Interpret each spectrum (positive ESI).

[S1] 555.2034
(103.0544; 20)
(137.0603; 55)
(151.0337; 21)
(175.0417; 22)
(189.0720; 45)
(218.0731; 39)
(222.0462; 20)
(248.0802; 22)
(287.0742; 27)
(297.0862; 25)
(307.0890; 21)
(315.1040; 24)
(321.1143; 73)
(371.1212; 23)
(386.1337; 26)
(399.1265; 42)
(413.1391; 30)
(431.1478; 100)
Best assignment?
Low-mass fragments fit 103.0544 C8H7+. No confident formula. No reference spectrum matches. Eluted at 198 s.

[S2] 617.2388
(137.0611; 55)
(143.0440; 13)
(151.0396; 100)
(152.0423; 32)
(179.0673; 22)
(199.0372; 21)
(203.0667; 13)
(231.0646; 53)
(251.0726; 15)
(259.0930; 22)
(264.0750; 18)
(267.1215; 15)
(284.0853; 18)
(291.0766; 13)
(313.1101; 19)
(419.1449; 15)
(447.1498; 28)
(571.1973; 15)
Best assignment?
Precursor loses C2H6O to 571.1973. Low-mass fragments fit 143.0440 C5H7N2O3+. No confident formula. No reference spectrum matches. Eluted at 222 s.

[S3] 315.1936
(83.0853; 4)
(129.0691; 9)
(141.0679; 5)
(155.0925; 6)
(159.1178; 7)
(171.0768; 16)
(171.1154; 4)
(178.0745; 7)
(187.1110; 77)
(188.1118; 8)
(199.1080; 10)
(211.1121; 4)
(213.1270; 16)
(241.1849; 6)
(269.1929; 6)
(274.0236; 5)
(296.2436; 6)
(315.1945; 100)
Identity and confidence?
[M+H]+ of C20H26O3; a weak lead is CC(C)c1ccc2c(c1)C(=O)CC1C(C)(C(=O)O)CCCC21C or something close to it. Confidence 0.52. Eluted at 268 s.
Assigned peaks: 83.0853: C6H11+ | 129.0691: C10H9+ | 187.1110: C13H15O+ | 211.1121: C15H15O+ | 213.1270: C15H17O+ | 315.1945: precursor
Ranked candidates for C20H26O3 [M+H]+: CC(C)c1ccc2c(c1)C(=O)CC1C(C)(C(=O)O)CCCC21C: 0.45 | other: 0.55
